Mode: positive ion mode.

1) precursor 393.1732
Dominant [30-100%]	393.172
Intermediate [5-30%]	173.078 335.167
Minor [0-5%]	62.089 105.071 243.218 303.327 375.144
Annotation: Composition C15H30NaO10+; not identified further. Another ion of the same compound would help confirm this. Observed at 2.4 min.

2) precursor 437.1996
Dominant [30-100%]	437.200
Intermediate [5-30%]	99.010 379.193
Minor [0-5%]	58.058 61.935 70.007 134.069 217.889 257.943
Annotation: Composition C17H34NaO11+; not identified further. Another ion of the same compound would help confirm this. Observed at 2.6 min.

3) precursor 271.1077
Dominant [30-100%]	253.097 [C15H13N2O2+] 254.105 [C15H14N2O2+•] 271.107 [C15H15N2O3+ (precursor)]
Intermediate [5-30%]	87.045 [C4H7O2+] 168.068 [C11H8N2+•] 207.090 235.086 254.076
Minor [0-5%]	97.095 209.107 [C14H13N2+]
Annotation: Likely formula C15H14N2O3 ([M+H]+, ion C15H15N2O3+). Estimated probability 0.71. Observed at 3.0 min.

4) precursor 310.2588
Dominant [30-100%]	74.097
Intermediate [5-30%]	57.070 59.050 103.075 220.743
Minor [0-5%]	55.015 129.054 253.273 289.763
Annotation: Small ions: 103.075 C5H11O2+, 59.050 C3H7O+, 57.070 C4H9+. Observed at 3.0 min.

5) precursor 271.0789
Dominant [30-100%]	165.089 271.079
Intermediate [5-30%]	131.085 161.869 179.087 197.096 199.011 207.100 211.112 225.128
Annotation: Best ion formula, uncertain: C10H16NaO7+. Another ion of the same compound would help confirm this. Observed at 3.6 min.

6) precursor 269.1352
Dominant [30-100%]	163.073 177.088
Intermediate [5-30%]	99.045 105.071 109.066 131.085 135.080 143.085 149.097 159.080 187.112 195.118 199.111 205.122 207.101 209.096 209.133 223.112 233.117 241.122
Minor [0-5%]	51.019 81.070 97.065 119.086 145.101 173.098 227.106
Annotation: Small ions: 143.085 C11H11+, 99.045 C5H7O2+. Observed at 4.3 min.

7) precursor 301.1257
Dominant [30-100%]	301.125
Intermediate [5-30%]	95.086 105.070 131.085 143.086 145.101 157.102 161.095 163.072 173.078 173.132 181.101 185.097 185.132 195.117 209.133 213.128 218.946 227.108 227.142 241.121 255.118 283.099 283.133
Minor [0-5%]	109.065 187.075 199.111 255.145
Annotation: Best ion formula, uncertain: C12H22NaO7+. Another ion of the same compound would help confirm this. Observed at 4.5 min.

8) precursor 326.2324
Dominant [30-100%]	67.055 [C5H7+] 76.040 [C2H6NO2+] 81.070 [C6H9+] 95.086 [C7H11+] 109.102 [C8H13+] 251.201 [C16H27O2+]
Intermediate [5-30%]	55.055 [C4H7+] 69.070 [C5H9+] 74.097 [C4H12N+] 79.055 [C6H7+] 83.049 [C5H7O+] 83.086 [C6H11+] 93.070 [C7H9+] 97.101 [C7H13+] 105.070 [C8H9+] 107.086 [C8H11+] 119.086 [C9H11+] 121.101 [C9H13+] 123.117 [C9H15+] 125.096 [C8H13O+] 133.101 [C10H13+] 135.116 [C10H15+] 139.111 [C9H15O+] 145.101 [C11H13+] 149.133 [C11H17+] 159.116 [C12H15+] 215.179 233.189
Annotation: Tentatively the lipid FA 16:2;O amide of glycine (C18H31NO4, [M+H]+). Estimated probability 0.69. Observed at 4.8 min.

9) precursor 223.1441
Dominant [30-100%]	223.145 [C12H19N2O2+ (precursor)]
Intermediate [5-30%]	55.055 [C4H7+] 83.086 [C6H11+] 95.086 [C7H11+] 96.045 [C5H6NO+] 98.060 [C5H8NO+] 107.086 [C8H11+] 109.101 [C8H13+] 121.065 [C8H9O+] 123.080 [C8H11O+] 126.091 [C7H12NO+] 135.081 [C9H11O+] 136.076 [C8H10NO+] 149.060 [C9H9O2+] 149.096 [C10H13O+] 150.091 [C9H12NO+] 159.117 163.076 [C10H11O2+] 163.112 [C11H15O+] 177.091 [C11H13O2+] 177.127 178.123 [C11H16NO+] 205.065 205.085
Minor [0-5%]	79.055 [C6H7+] 109.065 [C7H9O+] 131.086 [C10H11+] 135.117 [C10H15+]
Annotation: Composition C12H19N2O2+; not identified further. This scan alone may not settle the call. Estimated probability 0.96. Observed at 5.2 min.

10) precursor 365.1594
Dominant [30-100%]	59.050 [C3H7O+] 117.055 [C5H9O3+]
Intermediate [5-30%]	83.049 [C5H7O+] 93.071 [C7H9+] 97.065 [C6H9O+] 109.065 [C7H9O+] 119.086 [C9H11+] 121.101 [C9H13+] 123.080 [C8H11O+] 135.080 [C9H11O+] 145.101 [C11H13+] 157.101 [C12H13+] 161.096 [C11H13O+] 173.096 [C12H13O+] 175.112 [C12H15O+] 187.057 189.090 [C12H13O2+] 199.112 [C14H15O+] 213.126 215.106 [C14H15O2+] 231.137 [C15H19O2+] 241.122 [C16H17O2+] 255.137 273.148 [C17H21O3+] 283.133 [C18H19O3+] 301.143 [C18H21O4+] 347.145 365.156 [C19H25O7+ (precursor)]
Annotation: Likely formula C19H24O7 ([M+H]+, ion C19H25O7+). Estimated probability 0.79. Observed at 5.2 min.

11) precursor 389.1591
Dominant [30-100%]	93.070 [C7H9+] 107.086 [C8H11+] 389.157 [C21H25O7+ (precursor)]
Intermediate [5-30%]	74.097 81.070 [C6H9+] 99.045 [C5H7O2+] 109.065 [C7H9O+] 119.086 [C9H11+] 133.102 [C10H13+] 147.080 [C10H11O+] 163.074 173.095 [C12H13O+] 183.117 [C14H15+] 195.116 [C15H15+] 197.096 [C14H13O+] 201.091 [C13H13O2+] 211.112 [C15H15O+] 213.128 [C15H17O+] 219.767 219.790 227.105 227.141 255.102 [C16H15O3+] 283.134 [C18H19O3+] 303.331 315.161 325.180 371.146
Annotation: Best ion formula, uncertain: C21H25O7+. Estimated probability 0.73. Observed at 5.4 min.

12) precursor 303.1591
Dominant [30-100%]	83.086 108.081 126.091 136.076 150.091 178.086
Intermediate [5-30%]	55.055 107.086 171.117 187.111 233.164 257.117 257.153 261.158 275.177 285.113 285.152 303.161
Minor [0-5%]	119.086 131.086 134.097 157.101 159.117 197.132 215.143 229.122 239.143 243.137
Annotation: Composition C18H23O4+; not identified further. This scan alone may not settle the call. Some main peaks are unassigned, so the spectrum may be mixed. Observed at 5.4 min.

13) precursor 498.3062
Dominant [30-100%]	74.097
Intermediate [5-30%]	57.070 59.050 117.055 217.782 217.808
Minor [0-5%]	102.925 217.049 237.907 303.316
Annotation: Small ions: 117.055 C5H9O3+, 57.070 C4H9+. Observed at 5.9 min.

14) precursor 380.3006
Dominant [30-100%]	74.097 [C4H12N+]
Intermediate [5-30%]	57.071 [C4H9+] 125.060 [C7H9O2+] 211.853 303.336 345.171
Minor [0-5%]	80.885 257.882
Annotation: Best ion formula, uncertain: C19H42NO6+. Estimated probability 0.74. Observed at 6.0 min.
Candidates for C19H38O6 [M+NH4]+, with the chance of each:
2-(hydroxymethyl)-6-tridecoxyoxane-3,4,5-triol, CCCCCCCCCCCCCOC1OC(CO)C(O)C(O)C1O, p=12%
something else, p=88%

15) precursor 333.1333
Dominant [30-100%]	241.122 [C16H17O2+] 269.116 287.127 315.123 [C18H19O5+]
Intermediate [5-30%]	69.070 [C5H9+] 81.070 [C6H9+] 93.070 [C7H9+] 95.086 [C7H11+] 105.070 [C8H9+] 107.086 [C8H11+] 119.086 [C9H11+] 121.101 [C9H13+] 131.086 [C10H11+] 135.080 [C9H11O+] 145.101 [C11H13+] 147.080 [C10H11O+] 161.096 [C11H13O+] 171.116 [C13H15+] 181.049 199.111 [C14H15O+] 205.050 [C11H9O4+] 219.032 241.156 287.162 287.198 315.159 315.195 333.131 [C18H21O6+ (precursor)]
Annotation: Likely formula C18H20O6 ([M+H]+, ion C18H21O6+). Estimated probability 0.80. Observed at 6.5 min.

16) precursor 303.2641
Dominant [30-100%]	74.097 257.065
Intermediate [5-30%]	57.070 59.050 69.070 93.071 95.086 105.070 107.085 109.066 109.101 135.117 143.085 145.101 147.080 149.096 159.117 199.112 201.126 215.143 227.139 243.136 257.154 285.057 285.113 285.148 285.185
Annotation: Small ions: 109.101 C8H13+, 95.086 C7H11+, 69.070 C5H9+, 59.050 C3H7O+. Observed at 7.4 min.

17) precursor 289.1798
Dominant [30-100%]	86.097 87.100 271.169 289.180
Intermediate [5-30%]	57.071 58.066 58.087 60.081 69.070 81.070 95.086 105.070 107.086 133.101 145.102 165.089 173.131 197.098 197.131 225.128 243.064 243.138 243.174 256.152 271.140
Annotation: Losses from the precursor: H2O to 271.169, CH2O2 to 243.174, C2H6O to 243.138. Small ions: 145.102 C11H13+, 133.101 C10H13+, 107.086 C8H11+, 105.070 C8H9+, 95.086 C7H11+, 86.097 C5H12N+, 81.070 C6H9+, 69.070 C5H9+, 58.066 C3H8N+. Commonly read as 86.097 (leucine or isoleucine immonium), though other structures fit. Observed at 7.8 min.

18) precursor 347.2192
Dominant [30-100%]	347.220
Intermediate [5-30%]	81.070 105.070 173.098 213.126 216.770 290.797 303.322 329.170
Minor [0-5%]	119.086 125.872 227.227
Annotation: Best ion formula, uncertain: C19H32NaO4+. This spectrum alone may not be enough to confirm it. Observed at 8.3 min.

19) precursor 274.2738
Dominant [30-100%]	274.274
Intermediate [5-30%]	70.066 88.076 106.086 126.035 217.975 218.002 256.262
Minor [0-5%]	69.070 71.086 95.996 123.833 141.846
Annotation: Composition C16H36NO2+; not identified further. Observed at 8.5 min.

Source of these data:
Source given for the study: environmental samples
Acquired on: Q Exactive HF
Preparation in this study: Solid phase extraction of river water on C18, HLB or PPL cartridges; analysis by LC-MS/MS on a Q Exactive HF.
Material: river water dissolved organic matter
Extract: C18 solid phase extraction
Dataset: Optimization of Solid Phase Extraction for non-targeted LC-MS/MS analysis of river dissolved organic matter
